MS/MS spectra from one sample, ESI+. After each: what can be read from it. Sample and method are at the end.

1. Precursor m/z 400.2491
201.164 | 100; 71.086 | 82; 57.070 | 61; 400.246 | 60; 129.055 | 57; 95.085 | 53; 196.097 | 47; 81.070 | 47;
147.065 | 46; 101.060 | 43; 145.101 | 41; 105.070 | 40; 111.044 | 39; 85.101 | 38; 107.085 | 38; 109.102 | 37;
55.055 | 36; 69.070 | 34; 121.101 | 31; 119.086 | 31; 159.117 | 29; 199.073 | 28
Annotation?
Tentative formulas, best first: C24H34NO4+ (score 0.88, explains 100%). If right, neutral C24H33NO4, [M+H]+. Assuming C24H34NO4+: peaks explained: 201.164 C15H21+, 196.097 C10H14NO3+, 159.117 C12H15+, 147.065 C6H11O4+, 145.101 C11H13+, 129.055 C6H9O3+, 121.101 C9H13+, 119.086 C9H11+, 111.044 C6H7O2+, 109.102 C8H13+, 107.085 C8H11+, 105.070 C8H9+, 101.060 C5H9O2+, 95.085 C7H11+, 85.101 C6H13+, 81.070 C6H9+, 71.086 C5H11+, 69.070 C5H9+, 57.070 C4H9+, 55.055 C4H7+. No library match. Observed at 12 s.

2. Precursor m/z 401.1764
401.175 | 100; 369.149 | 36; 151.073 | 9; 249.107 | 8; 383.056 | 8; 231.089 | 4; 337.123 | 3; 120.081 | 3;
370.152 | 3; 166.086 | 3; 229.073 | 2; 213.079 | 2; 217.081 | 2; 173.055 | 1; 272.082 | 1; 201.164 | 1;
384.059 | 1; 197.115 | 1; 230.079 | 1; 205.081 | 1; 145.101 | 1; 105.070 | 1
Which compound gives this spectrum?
Neutral losses: CH4O to 369.149. Fragments with one fitting formula: 120.081 C8H10N+. No formula scored well. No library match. Observed at 33 s.

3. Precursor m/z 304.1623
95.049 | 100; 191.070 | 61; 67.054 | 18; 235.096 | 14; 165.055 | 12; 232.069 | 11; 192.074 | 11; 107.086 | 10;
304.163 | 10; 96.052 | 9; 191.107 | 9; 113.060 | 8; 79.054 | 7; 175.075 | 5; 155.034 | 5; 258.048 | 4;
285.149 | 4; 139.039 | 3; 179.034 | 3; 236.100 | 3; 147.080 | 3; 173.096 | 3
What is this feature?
Fragments with one fitting formula: 113.060 C6H9O2+, 107.086 C8H11+, 95.049 C6H7O+, 79.054 C6H7+, 67.054 C5H7+. No formula scored well. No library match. Observed at 208 s.

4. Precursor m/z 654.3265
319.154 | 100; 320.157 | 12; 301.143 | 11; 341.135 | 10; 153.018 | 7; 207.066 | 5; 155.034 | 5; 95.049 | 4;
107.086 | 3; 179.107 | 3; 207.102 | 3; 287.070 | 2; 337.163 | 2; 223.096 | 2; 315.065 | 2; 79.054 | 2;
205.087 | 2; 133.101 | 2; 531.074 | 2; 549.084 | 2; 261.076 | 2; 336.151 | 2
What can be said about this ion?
Likely formula C18H22O5 ([2M+NH4]+, ion C36H48NO10+). This ion alone may not settle the call. Observed at 219 s.
Assigned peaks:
- 95.049 C6H7O+
- 153.018 C7H5O4+
- 155.034 C7H7O4+
- 207.066 C11H11O4+
- 301.143 C18H21O4+
- 319.154 C18H23O5+

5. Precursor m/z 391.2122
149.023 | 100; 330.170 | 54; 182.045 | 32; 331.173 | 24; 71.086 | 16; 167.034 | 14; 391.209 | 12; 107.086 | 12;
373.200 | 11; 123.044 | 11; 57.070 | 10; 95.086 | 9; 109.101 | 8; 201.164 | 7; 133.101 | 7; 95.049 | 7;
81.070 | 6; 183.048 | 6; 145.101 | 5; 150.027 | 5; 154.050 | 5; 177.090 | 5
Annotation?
Best ion formula, uncertain: C22H31O6+. Observed at 292 s.
Assigned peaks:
- 57.070 C4H9+
- 71.086 C5H11+
- 81.070 C6H9+
- 95.049 C6H7O+
- 95.086 C7H11+
- 107.086 C8H11+
- 109.101 C8H13+
- 123.044 C7H7O2+
- 133.101 C10H13+
- 145.101 C11H13+
- 149.023 C8H5O3+
- 167.034 C8H7O4+
- 177.090 C11H13O2+
- 201.164 C15H21+
- 391.209 C22H31O6+ (precursor)

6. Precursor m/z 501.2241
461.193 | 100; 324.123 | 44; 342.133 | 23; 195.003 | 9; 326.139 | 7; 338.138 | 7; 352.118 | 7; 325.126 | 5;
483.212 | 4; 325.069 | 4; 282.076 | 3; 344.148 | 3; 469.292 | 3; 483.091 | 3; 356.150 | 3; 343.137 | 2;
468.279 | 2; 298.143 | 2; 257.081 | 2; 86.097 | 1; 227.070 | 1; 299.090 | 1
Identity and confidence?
Best ion formula, uncertain: C29H34NaO6+. This ion alone may not settle the call. Observed at 360 s.
Assigned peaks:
- 461.193 C26H30NaO6+ (C3H4 lost)

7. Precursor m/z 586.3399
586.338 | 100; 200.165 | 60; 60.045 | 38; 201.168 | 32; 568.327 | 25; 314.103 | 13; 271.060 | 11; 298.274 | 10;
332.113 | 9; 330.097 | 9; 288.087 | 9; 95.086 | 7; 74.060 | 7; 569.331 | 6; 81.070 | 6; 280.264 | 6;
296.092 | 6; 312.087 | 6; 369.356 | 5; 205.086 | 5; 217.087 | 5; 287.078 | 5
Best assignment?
Fragments with one fitting formula: 95.086 C7H11+, 81.070 C6H9+, 74.060 C3H8NO+, 60.045 C2H6NO+. No formula scored well. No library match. Observed at 475 s.

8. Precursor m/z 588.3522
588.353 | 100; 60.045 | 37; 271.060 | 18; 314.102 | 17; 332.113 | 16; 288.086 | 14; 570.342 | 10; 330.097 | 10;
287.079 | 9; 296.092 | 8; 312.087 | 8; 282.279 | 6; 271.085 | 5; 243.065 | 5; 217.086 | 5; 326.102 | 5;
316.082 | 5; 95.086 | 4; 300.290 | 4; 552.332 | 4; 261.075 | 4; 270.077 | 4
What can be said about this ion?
Best ion formula, uncertain: C33H50NO8+. Observed at 479 s.
Assigned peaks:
- 60.045 C2H6NO+
- 95.086 C7H11+
- 217.086 C13H13O3+
- 243.065 C14H11O4+
- 261.075 C14H13O5+
- 270.077 C15H12NO4+
- 271.060 C15H11O5+
- 271.085 C15H13NO4+•
- 282.279 C18H36NO+
- 287.079 C15H13NO5+•
- 288.086 C15H14NO5+
- 296.092 C17H14NO4+
- 300.290 C18H38NO2+
- 312.087 C17H14NO5+
- 314.102 C17H16NO5+
- 316.082 C16H14NO6+
- 330.097 C17H16NO6+
- 332.113 C17H18NO6+
- 552.332 C33H46NO6+ (2 H2O lost)
- 570.342 C33H48NO7+ (H2O lost)
- 588.353 C33H50NO8+ (precursor)

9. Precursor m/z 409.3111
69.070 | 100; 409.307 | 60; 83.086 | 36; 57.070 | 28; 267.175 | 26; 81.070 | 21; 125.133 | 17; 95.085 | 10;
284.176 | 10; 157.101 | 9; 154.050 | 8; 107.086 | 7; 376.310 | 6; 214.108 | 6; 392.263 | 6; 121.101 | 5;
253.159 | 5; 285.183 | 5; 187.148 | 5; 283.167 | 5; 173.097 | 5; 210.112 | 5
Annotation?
Tentative formulas, best first: C28H41O2+ (score 0.53, explains 72%). Assuming C28H41O2+: fragment formulas: 267.175 C19H23O+, 253.159 C18H21O+, 187.148 C14H19+, 173.097 C12H13O+, 157.101 C12H13+, 125.133 C9H17+, 121.101 C9H13+, 107.086 C8H11+, 95.085 C7H11+, 83.086 C6H11+, 81.070 C6H9+, 69.070 C5H9+, 57.070 C4H9+. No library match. Observed at 676 s.

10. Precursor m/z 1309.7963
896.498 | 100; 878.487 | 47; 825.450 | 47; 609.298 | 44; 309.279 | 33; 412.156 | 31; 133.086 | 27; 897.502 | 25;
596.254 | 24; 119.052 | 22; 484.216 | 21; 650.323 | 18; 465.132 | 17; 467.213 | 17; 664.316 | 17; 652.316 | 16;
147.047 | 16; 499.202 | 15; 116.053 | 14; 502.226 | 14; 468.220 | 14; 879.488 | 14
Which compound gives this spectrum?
Fragments with one fitting formula: 133.086 C6H13O3+. Commonly read as 133.086 (polyethylene glycol unit), though other structures fit. No formula scored well. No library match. Observed at 694 s.

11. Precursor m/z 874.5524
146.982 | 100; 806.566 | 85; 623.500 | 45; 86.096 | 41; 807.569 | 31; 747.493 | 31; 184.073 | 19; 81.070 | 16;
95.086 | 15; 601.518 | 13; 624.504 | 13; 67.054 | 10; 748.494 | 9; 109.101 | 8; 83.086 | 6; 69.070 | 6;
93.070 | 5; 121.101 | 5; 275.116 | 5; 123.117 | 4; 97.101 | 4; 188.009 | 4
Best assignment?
Fragments with one fitting formula: 109.101 C8H13+, 95.086 C7H11+, 86.096 C5H12N+, 83.086 C6H11+, 81.070 C6H9+, 69.070 C5H9+, 67.054 C5H7+. No formula scored well. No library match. Observed at 725 s.

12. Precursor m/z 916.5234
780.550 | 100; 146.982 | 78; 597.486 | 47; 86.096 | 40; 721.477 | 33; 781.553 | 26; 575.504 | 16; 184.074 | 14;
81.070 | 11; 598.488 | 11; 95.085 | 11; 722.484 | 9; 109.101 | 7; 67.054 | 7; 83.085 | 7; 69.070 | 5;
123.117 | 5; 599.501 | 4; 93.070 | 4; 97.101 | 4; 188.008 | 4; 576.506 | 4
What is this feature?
Fragments with one fitting formula: 109.101 C8H13+, 95.085 C7H11+, 86.096 C5H12N+, 83.085 C6H11+, 81.070 C6H9+, 69.070 C5H9+, 67.054 C5H7+. No formula scored well. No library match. Observed at 726 s.

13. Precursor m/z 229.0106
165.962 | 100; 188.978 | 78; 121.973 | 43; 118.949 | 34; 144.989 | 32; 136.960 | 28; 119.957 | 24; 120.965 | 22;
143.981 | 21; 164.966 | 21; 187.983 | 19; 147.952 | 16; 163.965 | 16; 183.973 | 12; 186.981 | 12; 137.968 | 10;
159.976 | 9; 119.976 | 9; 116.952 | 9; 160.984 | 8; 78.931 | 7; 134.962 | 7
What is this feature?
Likely inorganic or metal-containing ion. Observed at 727 s.

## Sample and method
Organism or sample type: Alternaria
Mass spectrometer: Q Exactive
Preparation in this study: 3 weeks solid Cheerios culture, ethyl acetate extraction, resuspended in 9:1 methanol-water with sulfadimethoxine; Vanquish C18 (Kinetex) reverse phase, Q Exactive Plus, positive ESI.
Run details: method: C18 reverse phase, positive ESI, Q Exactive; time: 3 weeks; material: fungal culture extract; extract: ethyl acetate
Dataset: Chemical and Genetic Fungal Diversity
Keywords: LCMS, ALTERNARIA
